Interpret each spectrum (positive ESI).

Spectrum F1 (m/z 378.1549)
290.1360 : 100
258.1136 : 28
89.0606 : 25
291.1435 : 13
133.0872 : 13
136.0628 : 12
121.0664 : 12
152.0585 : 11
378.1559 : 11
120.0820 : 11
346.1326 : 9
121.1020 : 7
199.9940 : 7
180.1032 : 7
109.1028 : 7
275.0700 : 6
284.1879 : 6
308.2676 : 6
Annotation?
Best ion formula, uncertain: C19H24NO7+. This ion alone may not settle the call. Eluted at 181 s.

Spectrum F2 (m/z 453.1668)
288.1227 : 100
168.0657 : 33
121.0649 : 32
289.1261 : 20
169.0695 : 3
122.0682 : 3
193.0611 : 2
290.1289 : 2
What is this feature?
Best ion formula, uncertain: C19H30N2NaO7S+. This ion alone may not settle the call. (p = 0.70). Eluted at 183 s.
Peak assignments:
  168.0657: C8H10NO3+
  121.0649: C8H9O+

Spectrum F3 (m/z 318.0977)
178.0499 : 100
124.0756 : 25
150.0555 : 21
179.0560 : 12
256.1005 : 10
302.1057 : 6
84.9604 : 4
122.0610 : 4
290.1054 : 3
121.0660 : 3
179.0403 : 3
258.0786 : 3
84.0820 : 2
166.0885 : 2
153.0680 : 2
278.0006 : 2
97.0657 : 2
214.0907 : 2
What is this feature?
Best ion formula, uncertain: C16H16NO6+. (p = 0.53). Eluted at 185 s.
Peak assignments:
  178.0499: C9H8NO3+
  150.0555: C8H8NO2+
  124.0756: C7H10NO+

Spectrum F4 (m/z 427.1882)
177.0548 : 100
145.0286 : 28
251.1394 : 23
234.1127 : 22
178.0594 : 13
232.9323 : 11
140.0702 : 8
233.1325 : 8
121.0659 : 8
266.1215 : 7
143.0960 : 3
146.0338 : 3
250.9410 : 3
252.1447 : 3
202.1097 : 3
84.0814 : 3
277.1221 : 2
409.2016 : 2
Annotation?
Tentatively COc1cc(C=CC(=O)NCCCNC(=O)C=Cc2ccc(O)c(OC)c2)ccc1O (C23H26N2O6, [M+H]+). Class: Cinnamic acids and derivatives. (p = 0.55). Eluted at 185 s.
Candidates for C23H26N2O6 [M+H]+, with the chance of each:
  0.55 COc1cc(C=CC(=O)NCCCNC(=O)C=Cc2ccc(O)c(OC)c2)ccc1O
  0.45 other
Peak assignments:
  251.1394: C13H19N2O3+
  234.1127: C13H16NO3+
  233.1325: C18H17+
  177.0548: C10H9O3+
  145.0286: C9H5O2+
  140.0702: C7H10NO2+

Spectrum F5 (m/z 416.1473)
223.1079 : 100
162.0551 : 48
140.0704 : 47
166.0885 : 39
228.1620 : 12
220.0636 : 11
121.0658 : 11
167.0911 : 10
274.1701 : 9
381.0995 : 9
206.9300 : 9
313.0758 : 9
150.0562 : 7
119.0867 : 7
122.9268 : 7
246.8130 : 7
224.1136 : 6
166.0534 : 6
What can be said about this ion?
Composition C23H23NNaO5+; not identified further. This ion alone may not settle the call. Eluted at 186 s.

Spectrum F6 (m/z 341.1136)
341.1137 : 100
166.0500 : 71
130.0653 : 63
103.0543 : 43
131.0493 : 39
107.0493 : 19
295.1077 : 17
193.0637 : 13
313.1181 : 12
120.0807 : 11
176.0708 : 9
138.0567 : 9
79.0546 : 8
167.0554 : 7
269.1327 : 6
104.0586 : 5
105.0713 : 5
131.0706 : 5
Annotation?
Best ion formula, uncertain: C18H17N2O5+. (p = 0.66). Eluted at 186 s.
Peak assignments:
  341.1137: C18H17N2O5+ (precursor)
  313.1181: C17H17N2O4+ loss of CO
  295.1077: C17H15N2O3+ loss of CH2O2
  176.0708: C10H10NO2+
  166.0500: C8H8NO3+
  131.0493: C9H7O+
  130.0653: C9H8N+
  120.0807: C8H10N+
  107.0493: C7H7O+
  103.0543: C8H7+
  79.0546: C6H7+

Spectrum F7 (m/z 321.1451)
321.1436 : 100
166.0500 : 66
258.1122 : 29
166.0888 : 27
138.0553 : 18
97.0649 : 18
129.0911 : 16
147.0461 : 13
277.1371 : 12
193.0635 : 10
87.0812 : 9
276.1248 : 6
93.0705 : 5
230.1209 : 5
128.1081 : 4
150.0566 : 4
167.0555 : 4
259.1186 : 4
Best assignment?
Best ion formula, uncertain: C16H21N2O5+. (p = 0.62). Eluted at 189 s.
Peak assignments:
  321.1436: C16H21N2O5+ (precursor)
  258.1122: C15H16NO3+ loss of CH5NO2
  166.0500: C8H8NO3+
  138.0553: C7H8NO2+
  129.0911: C7H13O2+
  97.0649: C6H9O+
  93.0705: C7H9+
  87.0812: C5H11O+

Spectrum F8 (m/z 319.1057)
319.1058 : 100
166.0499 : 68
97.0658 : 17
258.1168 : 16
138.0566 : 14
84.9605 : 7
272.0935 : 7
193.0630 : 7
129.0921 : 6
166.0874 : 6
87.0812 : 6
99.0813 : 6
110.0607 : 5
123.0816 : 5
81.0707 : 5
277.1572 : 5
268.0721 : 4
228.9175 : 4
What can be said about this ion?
Fragments with one fitting formula: 110.0607 C6H8NO+, 99.0813 C6H11O+, 87.0812 C5H11O+, 81.0707 C6H9+. Ranked ion formulas (unconfirmed): C12H20N2O6P+ 0.10. Eluted at 190 s.

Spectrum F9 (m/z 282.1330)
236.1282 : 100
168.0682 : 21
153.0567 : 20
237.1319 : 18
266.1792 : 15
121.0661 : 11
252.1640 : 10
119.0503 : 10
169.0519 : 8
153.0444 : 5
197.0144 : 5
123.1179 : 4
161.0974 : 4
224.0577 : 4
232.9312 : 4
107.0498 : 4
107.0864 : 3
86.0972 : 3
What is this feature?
Precursor loses CH2O2 to 236.1282. Ranked ion formulas (unconfirmed): C14H20NO5+ 0.85. Top candidate: [M+H]+ of C14H19NO5. Eluted at 190 s.

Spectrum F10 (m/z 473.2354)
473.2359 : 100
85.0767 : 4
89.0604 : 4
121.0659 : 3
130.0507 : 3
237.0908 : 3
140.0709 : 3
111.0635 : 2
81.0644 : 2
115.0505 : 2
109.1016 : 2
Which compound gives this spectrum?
Best ion formula, uncertain: C21H38NaO10+. This ion alone may not settle the call. Eluted at 191 s.

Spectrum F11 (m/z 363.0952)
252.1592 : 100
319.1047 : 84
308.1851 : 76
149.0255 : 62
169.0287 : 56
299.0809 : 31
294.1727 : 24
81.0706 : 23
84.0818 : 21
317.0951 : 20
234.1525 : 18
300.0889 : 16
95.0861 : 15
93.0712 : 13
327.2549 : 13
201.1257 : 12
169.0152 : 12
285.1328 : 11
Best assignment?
Precursor loses CO2 to 319.1047. Fragments with one fitting formula: 95.0861 C7H11+, 81.0706 C6H9+. Eluted at 191 s.

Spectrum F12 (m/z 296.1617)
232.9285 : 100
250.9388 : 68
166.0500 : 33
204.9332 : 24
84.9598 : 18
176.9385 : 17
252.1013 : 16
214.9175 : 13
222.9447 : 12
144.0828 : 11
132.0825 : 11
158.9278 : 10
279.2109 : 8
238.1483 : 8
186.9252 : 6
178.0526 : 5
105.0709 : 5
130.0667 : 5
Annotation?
Reads as inorganic or metal-containing ion. (p = 0.80). Eluted at 191 s.

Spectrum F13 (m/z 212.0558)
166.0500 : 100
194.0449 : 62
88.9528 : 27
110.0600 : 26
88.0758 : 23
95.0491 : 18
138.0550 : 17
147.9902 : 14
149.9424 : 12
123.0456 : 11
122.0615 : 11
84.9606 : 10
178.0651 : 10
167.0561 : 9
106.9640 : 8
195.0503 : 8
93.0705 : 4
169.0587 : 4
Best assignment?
Tentatively DIMBOA, COc1ccc2c(c1)OC(O)C(=O)N2O (C9H9NO5, [M+H]+). Class: Benzoxazines. (p = 0.68). Eluted at 193 s.
Candidates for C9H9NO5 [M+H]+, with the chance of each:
  0.68 DIMBOA, COc1ccc2c(c1)OC(O)C(=O)N2O
  0.05 N-hydroxy-N-(2-hydroxy-4-methoxyphenyl)-2-oxoacetamide, COc1ccc(N(O)C(=O)C=O)c(O)c1
  0.04 4-hydroxy-7-methoxy-4-oxido-1,4-benzoxazin-4-ium-2-ol, COc1ccc2c(c1)OC(O)=C[N+]2([O-])O
  0.23 other
Peak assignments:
  194.0449: C9H8NO4+ loss of H2O
  166.0500: C8H8NO3+ loss of CH2O2
  138.0550: C7H8NO2+ loss of C2H2O3
  110.0600: C6H8NO+
  95.0491: C6H7O+
  93.0705: C7H9+

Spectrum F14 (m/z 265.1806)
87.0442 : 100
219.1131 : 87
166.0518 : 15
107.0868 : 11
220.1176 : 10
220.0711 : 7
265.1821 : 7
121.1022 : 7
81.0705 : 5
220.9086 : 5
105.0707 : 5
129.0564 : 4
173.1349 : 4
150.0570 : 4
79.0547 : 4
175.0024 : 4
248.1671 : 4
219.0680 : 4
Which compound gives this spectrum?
Best ion formula, uncertain: C16H25O3+. This scan alone may not settle the call. Eluted at 196 s.

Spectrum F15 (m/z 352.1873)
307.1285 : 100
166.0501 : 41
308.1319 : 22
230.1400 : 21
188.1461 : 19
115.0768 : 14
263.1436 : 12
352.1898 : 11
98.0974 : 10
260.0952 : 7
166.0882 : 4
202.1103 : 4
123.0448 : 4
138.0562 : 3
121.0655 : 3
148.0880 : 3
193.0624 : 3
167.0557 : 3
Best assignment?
Precursor loses C2H7N to 307.1285. Ranked ion formulas (unconfirmed): C17H26N3O5+ 0.08. Eluted at 196 s.

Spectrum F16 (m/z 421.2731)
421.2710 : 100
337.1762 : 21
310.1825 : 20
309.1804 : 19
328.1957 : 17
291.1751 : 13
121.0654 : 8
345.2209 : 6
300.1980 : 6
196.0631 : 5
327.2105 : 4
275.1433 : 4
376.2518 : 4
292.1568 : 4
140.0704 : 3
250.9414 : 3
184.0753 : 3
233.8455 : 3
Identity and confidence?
Precursor loses CH3NO to 376.2518. Fragments with one fitting formula: 121.0654 C8H9O+. Eluted at 197 s.

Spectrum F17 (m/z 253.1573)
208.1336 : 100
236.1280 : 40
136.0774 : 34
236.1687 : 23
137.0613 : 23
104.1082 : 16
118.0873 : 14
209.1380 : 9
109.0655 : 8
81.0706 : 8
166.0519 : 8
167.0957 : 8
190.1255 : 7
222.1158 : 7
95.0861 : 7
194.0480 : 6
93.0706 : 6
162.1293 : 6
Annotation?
Fragments with one fitting formula: 109.0655 C7H9O+, 95.0861 C7H11+, 93.0706 C7H9+, 81.0706 C6H9+. Eluted at 197 s.

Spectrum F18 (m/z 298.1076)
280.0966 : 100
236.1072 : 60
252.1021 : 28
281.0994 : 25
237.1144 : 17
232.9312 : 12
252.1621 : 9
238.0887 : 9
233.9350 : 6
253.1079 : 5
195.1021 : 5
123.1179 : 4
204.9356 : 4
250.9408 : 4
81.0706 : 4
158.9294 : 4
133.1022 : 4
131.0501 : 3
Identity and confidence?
Best ion formula, uncertain: C17H16NO4+. (p = 0.57). Eluted at 198 s.
Peak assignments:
  280.0966: C17H14NO3+ loss of H2O
  252.1021: C16H14NO2+ loss of CH2O2
  237.1144: C16H15NO+•
  236.1072: C16H14NO+ loss of CH2O3

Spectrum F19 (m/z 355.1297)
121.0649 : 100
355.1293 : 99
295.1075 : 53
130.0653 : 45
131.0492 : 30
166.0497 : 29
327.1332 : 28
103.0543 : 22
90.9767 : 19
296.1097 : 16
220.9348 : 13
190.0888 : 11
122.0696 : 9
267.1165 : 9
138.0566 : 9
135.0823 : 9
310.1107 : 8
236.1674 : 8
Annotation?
Best ion formula, uncertain: C19H19N2O5+. (p = 0.51). Eluted at 199 s.
Peak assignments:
  355.1293: C19H19N2O5+ (precursor)
  327.1332: C18H19N2O4+ loss of CO
  295.1075: C17H15N2O3+ loss of C2H4O2
  166.0497: C8H8NO3+
  131.0492: C9H7O+
  130.0653: C9H8N+
  121.0649: C8H9O+
  103.0543: C8H7+

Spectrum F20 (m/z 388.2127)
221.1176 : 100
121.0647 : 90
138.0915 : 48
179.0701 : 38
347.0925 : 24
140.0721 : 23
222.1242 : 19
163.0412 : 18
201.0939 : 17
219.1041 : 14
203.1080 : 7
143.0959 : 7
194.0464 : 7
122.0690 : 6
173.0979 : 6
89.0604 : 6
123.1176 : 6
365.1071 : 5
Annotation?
Best ion formula, uncertain: C22H30NO5+. (p = 0.64). Eluted at 200 s.
Peak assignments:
  222.1242: C13H18O3+•
  221.1176: C13H17O3+
  179.0701: C10H11O3+
  138.0915: C8H12NO+
  123.1176: C9H15+
  121.0647: C8H9O+

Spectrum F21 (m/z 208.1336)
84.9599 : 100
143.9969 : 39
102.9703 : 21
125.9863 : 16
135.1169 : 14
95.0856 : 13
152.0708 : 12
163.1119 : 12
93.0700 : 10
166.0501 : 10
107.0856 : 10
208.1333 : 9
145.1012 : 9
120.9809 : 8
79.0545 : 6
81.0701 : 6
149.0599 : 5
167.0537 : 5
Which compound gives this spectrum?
Best ion formula, uncertain: C12H18NO2+. The call may need more than this one scan. Much of the strong signal is not assigned to this ion. Eluted at 201 s.

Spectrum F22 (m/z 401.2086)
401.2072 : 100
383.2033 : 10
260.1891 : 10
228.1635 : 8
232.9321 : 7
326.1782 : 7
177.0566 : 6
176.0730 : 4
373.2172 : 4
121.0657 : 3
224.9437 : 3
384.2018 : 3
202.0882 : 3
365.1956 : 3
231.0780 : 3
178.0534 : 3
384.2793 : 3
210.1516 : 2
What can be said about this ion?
Precursor loses C2H8NO4P to 260.1891. Fragments with one fitting formula: 121.0657 C8H9O+. Eluted at 207 s.

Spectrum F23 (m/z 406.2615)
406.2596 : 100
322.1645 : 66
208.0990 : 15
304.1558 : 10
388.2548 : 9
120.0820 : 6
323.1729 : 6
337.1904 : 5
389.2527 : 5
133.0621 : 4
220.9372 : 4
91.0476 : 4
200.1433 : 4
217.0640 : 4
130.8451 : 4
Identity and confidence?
Best ion formula, uncertain: C23H36NO5+. This scan alone may not settle the call. (p = 0.58). Eluted at 209 s.
Peak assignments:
  406.2596: C23H36NO5+ (precursor)
  322.1645: C17H24NO5+ loss of C6H12
  304.1558: C17H22NO4+
  217.0640: C16H9O+
  200.1433: C14H18N+

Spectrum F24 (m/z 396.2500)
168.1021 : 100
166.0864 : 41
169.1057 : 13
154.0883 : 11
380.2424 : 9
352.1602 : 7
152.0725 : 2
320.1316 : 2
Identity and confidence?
Ranked ion formulas (unconfirmed): C18H39NO6P+ 0.12. Eluted at 213 s.

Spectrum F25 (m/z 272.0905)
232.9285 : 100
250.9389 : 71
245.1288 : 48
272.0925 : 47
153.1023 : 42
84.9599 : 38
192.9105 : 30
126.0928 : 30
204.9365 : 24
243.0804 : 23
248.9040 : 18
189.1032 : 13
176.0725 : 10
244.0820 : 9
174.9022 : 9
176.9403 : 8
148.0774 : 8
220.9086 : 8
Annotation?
Fragments with one fitting formula: 153.1023 C8H13N2O+. Eluted at 216 s.

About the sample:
Organism: Zea mays
Acquired on: Q-Exactive
Preparation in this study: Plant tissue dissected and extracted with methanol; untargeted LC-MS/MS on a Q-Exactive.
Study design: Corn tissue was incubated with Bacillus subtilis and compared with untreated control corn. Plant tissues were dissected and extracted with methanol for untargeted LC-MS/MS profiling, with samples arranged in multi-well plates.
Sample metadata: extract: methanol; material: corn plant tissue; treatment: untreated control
Dataset: Corn-Bacillus Interaction V
Keywords: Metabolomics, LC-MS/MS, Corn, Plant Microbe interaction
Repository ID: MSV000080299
